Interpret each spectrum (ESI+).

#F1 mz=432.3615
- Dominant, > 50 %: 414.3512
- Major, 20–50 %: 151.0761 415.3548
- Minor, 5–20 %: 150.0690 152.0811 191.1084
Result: Neutral losses: H2O to 414.3512. Candidate ion formulas, none certain: C26H46N3O2+ (score 0.58, explains 80%). If right, neutral C26H45N3O2, [M+H]+. Under C26H46N3O2+: main product ions: 414.3512 C26H44N3O+, 191.1084 C12H15O2+, 151.0761 C9H11O2+. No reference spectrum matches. It comes off at 401 s.

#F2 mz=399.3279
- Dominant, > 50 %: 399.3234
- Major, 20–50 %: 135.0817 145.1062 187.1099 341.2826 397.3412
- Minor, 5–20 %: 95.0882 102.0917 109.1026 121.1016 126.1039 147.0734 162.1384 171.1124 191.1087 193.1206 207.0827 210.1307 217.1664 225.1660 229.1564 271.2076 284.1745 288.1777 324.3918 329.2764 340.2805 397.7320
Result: Fragments with one fitting formula: 135.0817 C9H11O+, 121.1016 C9H13+, 109.1026 C8H13+. Formula: undetermined. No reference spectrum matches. It comes off at 405 s.

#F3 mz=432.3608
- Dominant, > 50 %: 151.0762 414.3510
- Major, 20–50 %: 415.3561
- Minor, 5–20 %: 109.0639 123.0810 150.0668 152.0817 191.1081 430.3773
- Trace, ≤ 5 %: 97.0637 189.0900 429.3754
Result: Neutral losses: H2O to 414.3510. Candidate ion formulas, none certain: C26H46N3O2+ (score 0.82, explains 77%). If right, neutral C26H45N3O2, [M+H]+. Under C26H46N3O2+: assigned ions: 414.3510 C26H44N3O+, 191.1081 C12H15O2+, 151.0762 C9H11O2+, 150.0668 C7H8N3O+, 123.0810 C8H11O+. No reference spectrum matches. It comes off at 399 s.

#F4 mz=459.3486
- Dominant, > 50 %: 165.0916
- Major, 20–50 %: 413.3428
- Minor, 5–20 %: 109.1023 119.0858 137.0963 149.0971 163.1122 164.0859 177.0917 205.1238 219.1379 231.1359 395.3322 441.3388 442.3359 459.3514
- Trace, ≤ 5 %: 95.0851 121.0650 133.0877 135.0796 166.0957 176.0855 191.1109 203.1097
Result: Ion C29H47O4+, likely [M+H]+ of C29H46O4; structure open. It comes off at 401 s.
Fragment ions: m/z 95.0851 C7H11+ | m/z 109.1023 C8H13+ | m/z 119.0858 C9H11+ | m/z 121.0650 C8H9O+ | m/z 137.0963 C9H13O+ | m/z 149.0971 C10H13O+ | m/z 163.1122 C11H15O+ | m/z 165.0916 C10H13O2+ | m/z 177.0917 C11H13O2+ | m/z 205.1238 C13H17O2+ | m/z 219.1379 C14H19O2+ | m/z 395.3322 C28H43O+ | m/z 413.3428 C28H45O2+ | m/z 441.3388 C29H45O3+ | m/z 459.3514 C29H47O4+ precursor

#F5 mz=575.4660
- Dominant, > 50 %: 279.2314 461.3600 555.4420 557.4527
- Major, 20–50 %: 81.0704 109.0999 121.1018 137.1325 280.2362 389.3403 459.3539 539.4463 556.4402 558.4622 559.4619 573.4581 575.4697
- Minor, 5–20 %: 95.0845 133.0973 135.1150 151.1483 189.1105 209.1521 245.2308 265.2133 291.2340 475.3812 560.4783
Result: Tentative composition C36H63O5+. A better scan would help confirm this. It comes off at 416 s.

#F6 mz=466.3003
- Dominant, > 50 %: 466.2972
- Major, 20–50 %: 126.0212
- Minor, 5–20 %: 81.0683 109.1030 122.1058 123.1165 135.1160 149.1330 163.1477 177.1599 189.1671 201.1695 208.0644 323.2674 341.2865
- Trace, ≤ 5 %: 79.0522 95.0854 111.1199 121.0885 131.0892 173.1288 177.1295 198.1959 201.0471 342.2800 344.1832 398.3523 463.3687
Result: Ion formula C26H44NO4S+; adduct and structure open. A better scan would help confirm this. It comes off at 407 s.

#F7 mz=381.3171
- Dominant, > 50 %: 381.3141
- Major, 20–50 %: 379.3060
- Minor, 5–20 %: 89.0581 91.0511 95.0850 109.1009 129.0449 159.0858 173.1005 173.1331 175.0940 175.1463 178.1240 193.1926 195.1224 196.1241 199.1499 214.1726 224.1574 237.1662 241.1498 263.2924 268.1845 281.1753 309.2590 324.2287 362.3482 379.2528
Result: Tentative composition C27H41O+. This spectrum alone may not be enough to confirm it. It comes off at 417 s.

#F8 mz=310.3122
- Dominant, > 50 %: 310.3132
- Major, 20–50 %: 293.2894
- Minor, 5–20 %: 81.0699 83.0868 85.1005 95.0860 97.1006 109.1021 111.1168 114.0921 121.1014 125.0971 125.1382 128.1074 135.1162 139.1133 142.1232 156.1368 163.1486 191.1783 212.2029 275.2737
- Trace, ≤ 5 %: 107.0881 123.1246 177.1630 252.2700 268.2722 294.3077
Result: Tentative composition C20H40NO+. It comes off at 404 s.
Fragment ions: m/z 81.0699 C6H9+ | m/z 83.0868 C6H11+ | m/z 85.1005 C6H13+ | m/z 95.0860 C7H11+ | m/z 97.1006 C7H13+ | m/z 109.1021 C8H13+ | m/z 111.1168 C8H15+ | m/z 114.0921 C6H12NO+ | m/z 121.1014 C9H13+ | m/z 125.0971 C8H13O+ | m/z 128.1074 C7H14NO+ | m/z 142.1232 C8H16NO+ | m/z 163.1486 C12H19+ | m/z 212.2029 C13H26NO+ | m/z 252.2700 C17H34N+ | m/z 275.2737 C20H35+ | m/z 310.3132 C20H40NO+ precursor

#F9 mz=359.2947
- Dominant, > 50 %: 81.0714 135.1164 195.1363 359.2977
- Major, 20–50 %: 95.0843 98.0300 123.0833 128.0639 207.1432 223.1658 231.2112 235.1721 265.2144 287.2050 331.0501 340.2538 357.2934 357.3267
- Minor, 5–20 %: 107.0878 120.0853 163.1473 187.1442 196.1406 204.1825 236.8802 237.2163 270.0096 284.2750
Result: Ion formula C24H39O2+; adduct and structure open. A better scan would help confirm this. It comes off at 414 s.

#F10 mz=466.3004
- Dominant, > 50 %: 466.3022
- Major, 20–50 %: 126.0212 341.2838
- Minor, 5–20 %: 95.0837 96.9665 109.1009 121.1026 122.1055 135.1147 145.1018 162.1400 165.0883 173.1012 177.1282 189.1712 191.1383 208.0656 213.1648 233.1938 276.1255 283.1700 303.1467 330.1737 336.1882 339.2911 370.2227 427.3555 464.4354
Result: Ion formula C26H44NO4S+; adduct and structure open. It comes off at 406 s.

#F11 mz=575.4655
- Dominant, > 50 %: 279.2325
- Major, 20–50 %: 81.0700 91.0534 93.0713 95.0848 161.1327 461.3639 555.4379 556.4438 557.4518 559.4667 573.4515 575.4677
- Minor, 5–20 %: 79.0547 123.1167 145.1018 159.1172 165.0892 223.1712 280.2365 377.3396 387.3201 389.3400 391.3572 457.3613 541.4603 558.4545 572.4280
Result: Tentative composition C36H63O5+. A better scan would help confirm this. It comes off at 415 s.

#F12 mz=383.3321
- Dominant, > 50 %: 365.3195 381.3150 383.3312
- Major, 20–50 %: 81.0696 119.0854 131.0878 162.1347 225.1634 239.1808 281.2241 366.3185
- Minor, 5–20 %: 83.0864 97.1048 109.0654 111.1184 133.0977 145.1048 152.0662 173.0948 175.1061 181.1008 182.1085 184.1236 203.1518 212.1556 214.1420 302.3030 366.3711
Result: Ion formula C27H43O+; adduct and structure open. It comes off at 414 s.

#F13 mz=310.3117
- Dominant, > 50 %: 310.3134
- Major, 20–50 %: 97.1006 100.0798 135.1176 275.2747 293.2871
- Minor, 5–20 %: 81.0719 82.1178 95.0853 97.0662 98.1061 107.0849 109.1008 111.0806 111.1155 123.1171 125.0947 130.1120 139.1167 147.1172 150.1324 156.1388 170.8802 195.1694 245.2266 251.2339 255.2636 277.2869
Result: Ion formula C20H40NO+; adduct and structure open. It comes off at 403 s.

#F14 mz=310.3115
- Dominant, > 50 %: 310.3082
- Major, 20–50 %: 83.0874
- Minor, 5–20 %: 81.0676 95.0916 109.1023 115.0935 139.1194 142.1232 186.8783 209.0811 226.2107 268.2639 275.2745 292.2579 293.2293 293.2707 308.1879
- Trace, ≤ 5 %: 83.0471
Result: Neutral losses: H2O + NH3 to 275.2745, C3H6 to 268.2639. Fragments with one fitting formula: 109.1023 C8H13+. Formula: undetermined. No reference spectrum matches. It comes off at 406 s.

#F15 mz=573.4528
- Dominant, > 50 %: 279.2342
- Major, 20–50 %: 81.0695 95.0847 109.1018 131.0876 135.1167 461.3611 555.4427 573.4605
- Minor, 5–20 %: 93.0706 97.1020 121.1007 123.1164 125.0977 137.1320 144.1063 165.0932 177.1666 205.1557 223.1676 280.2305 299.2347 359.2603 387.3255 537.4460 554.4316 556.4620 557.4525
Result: Tentative composition C36H61O5+. A better scan would help confirm this. It comes off at 407 s.
Fragment ions: m/z 81.0695 C6H9+ | m/z 93.0706 C7H9+ | m/z 97.1020 C7H13+ | m/z 109.1018 C8H13+ | m/z 121.1007 C9H13+ | m/z 123.1164 C9H15+ | m/z 135.1167 C10H15+ | m/z 137.1320 C10H17+ | m/z 279.2342 C18H31O2+ | m/z 359.2603 C23H35O3+ | m/z 387.3255 C26H43O2+ | m/z 461.3611 C29H49O4+ | m/z 554.4316 C36H58O4+• | m/z 555.4427 C36H59O4+

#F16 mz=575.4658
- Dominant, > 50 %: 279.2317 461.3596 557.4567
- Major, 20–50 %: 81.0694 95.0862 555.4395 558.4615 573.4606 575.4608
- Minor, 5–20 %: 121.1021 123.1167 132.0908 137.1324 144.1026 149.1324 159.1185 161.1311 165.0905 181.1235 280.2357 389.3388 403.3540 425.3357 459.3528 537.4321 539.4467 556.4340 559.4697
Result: Tentative composition C36H63O5+. A better scan would help confirm this. It comes off at 417 s.
Fragment ions: m/z 81.0694 C6H9+ | m/z 95.0862 C7H11+ | m/z 121.1021 C9H13+ | m/z 123.1167 C9H15+ | m/z 137.1324 C10H17+ | m/z 149.1324 C11H17+ | m/z 165.0905 C10H13O2+ | m/z 181.1235 C11H17O2+ | m/z 279.2317 C18H31O2+ | m/z 539.4467 C36H59O3+ | m/z 557.4567 C36H61O4+

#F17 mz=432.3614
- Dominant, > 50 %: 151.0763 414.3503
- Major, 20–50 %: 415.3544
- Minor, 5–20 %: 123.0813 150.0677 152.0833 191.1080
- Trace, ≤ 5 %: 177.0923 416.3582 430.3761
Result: Neutral losses: H2O to 414.3503. Candidate ion formulas, none certain: C26H46N3O2+ (score 0.67, explains 85%). If right, neutral C26H45N3O2, [M+H]+. Under C26H46N3O2+: fragment formulas: 414.3503 C26H44N3O+, 191.1080 C12H15O2+, 177.0923 C11H13O2+, 152.0833 C7H10N3O+, 151.0763 C9H11O2+, 123.0813 C8H11O+. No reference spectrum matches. It comes off at 400 s.

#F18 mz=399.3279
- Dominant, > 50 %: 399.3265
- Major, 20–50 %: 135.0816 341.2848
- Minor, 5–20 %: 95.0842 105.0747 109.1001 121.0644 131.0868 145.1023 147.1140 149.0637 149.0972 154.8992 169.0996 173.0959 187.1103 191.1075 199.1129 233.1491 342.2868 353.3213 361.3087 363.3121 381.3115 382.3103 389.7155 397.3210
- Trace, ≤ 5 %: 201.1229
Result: Ion formula C27H43O2+; adduct and structure open. It comes off at 404 s.

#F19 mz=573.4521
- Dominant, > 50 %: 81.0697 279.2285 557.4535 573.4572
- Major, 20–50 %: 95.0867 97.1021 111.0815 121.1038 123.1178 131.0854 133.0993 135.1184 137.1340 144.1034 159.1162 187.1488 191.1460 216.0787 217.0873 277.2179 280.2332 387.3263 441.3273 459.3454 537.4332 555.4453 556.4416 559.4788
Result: Tentative composition C36H61O5+. It comes off at 409 s.

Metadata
Source: Homo sapiens
MS platform: maXis
Material: feces (swab extract)
Extract: 90% ethanol
Title: AMG 500 09202016
Keywords: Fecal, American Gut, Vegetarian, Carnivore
